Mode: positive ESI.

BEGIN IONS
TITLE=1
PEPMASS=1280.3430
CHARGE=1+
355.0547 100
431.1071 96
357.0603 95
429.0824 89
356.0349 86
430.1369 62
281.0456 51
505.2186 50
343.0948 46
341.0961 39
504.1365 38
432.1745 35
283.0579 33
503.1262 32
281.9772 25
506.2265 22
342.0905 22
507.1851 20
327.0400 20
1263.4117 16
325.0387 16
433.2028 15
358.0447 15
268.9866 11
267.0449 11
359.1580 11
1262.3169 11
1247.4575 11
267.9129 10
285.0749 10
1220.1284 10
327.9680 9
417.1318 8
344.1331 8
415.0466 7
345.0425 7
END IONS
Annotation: Likely siloxane background ion. A better scan would help confirm this. tR 4204 s.

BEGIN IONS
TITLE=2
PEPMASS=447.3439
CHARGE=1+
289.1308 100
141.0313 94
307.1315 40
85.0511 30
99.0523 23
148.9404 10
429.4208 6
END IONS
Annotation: Ion formula probably C28H47O4+. A better scan would help confirm this. Some main peaks are unassigned, so the spectrum may be mixed. tR 4200 s.

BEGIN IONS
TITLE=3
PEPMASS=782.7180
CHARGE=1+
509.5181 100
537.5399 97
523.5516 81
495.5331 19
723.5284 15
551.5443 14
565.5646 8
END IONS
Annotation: Ion formula probably C48H96NO6+. A better scan would help confirm this. tR 4206 s.

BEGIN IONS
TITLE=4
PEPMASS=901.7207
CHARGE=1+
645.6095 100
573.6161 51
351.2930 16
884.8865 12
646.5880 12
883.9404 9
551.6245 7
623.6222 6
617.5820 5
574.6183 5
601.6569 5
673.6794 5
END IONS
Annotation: Ion formula probably C57H98NaO6+. A better scan would help confirm this. tR 4212 s.

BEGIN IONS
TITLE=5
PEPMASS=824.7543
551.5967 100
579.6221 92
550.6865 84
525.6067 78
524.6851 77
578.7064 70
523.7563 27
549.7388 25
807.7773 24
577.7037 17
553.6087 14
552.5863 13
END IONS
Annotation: Ion formula probably C51H100NO6+. What was isolated is the M+2 isotope of that ion. tR 4225 s.

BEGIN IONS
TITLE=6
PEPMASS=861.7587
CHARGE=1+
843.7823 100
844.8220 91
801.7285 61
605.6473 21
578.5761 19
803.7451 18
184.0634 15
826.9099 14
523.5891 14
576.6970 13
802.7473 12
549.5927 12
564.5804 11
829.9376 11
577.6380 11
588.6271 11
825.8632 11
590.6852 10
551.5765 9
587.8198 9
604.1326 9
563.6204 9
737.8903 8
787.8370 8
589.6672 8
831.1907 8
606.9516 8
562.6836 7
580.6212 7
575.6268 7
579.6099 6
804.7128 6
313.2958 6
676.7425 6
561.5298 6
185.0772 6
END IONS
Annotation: Ion formula probably C53H101N2O6+. Another ion of the same compound would help confirm this. tR 4192 s.

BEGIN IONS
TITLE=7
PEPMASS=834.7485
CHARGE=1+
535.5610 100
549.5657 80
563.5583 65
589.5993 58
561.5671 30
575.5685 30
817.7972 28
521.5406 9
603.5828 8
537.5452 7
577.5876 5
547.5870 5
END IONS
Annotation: Composition C52H100NO6+; not identified further. A better scan would help confirm this. tR 4205 s.

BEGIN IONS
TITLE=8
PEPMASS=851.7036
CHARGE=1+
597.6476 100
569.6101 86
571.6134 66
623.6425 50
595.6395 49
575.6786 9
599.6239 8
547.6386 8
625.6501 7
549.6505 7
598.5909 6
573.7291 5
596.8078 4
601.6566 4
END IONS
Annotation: Ion formula probably C53H96NaO6+. A better scan would help confirm this. tR 4197 s.

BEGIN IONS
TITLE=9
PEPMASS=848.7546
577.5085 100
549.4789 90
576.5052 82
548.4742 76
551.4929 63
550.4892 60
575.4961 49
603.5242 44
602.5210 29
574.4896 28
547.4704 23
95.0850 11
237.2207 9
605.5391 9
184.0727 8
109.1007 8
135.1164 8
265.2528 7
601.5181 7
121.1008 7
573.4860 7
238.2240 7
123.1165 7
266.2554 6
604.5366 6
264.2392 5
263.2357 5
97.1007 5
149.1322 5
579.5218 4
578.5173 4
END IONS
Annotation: Ion formula probably C53H100NO6+. What was isolated is the M+2 isotope of that ion. tR 4195 s.

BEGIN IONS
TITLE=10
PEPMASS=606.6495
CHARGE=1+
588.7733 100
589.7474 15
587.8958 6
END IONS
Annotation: Likely inorganic or metal-containing ion. A better scan would help confirm this. tR 4221 s.

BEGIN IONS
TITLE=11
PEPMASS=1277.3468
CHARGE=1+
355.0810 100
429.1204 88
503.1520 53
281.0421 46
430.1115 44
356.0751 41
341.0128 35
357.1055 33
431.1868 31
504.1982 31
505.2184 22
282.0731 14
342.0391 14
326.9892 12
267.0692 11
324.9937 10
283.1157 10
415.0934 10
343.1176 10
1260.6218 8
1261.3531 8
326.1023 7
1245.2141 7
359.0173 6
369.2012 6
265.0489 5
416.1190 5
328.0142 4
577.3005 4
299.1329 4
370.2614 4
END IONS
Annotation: Likely siloxane background ion. A better scan would help confirm this. tR 4199 s.

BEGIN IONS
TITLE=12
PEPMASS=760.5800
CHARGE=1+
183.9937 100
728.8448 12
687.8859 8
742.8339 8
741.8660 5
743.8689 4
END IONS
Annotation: A weak lead: PC 34:1, C42H82NO8P, [M+H]+. A better scan would help confirm this. tR 4209 s.

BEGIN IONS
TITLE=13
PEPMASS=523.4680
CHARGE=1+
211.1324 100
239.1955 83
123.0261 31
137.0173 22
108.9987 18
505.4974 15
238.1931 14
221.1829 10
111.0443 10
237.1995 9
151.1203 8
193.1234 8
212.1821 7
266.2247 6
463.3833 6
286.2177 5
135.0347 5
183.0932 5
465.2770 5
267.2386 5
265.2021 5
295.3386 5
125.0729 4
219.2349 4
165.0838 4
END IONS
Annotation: Composition C33H63O4+; not identified further. A better scan would help confirm this. tR 4186 s.

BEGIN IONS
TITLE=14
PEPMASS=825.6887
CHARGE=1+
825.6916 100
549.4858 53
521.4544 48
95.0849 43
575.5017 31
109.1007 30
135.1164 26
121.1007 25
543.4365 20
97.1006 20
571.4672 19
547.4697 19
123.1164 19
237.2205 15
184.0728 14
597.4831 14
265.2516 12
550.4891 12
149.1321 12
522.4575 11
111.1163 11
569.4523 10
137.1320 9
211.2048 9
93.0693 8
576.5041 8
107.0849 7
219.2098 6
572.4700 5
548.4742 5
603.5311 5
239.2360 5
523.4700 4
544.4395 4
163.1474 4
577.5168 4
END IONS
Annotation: C51H94NaO6+; most likely C51H94O6 as [M+Na]+. No structure assigned. Likely class: Glycerolipids. tR 4186 s.

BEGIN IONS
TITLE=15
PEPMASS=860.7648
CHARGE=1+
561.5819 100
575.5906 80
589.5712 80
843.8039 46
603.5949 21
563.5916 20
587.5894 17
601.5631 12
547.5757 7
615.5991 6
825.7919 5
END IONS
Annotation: Ion formula probably C54H102NO6+. A better scan would help confirm this. tR 4216 s.

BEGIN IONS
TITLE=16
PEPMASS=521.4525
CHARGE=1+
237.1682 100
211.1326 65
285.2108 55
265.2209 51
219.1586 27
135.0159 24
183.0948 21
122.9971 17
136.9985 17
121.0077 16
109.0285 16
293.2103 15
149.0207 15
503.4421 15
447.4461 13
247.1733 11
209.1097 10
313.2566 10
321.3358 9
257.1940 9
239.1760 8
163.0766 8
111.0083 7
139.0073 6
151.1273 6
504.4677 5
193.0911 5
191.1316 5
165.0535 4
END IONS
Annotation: Composition C33H61O4+; not identified further. A better scan would help confirm this. tR 4184 s.

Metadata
Organism or sample type: Homo sapiens
Instrument: LTQ Orbitrap Velos
Sample: time: 0 hours; treatment: MERS-CoV delta35 mutant infection; material: Calu-3 2B4 cells; method: lipidomics, positive mode
Title: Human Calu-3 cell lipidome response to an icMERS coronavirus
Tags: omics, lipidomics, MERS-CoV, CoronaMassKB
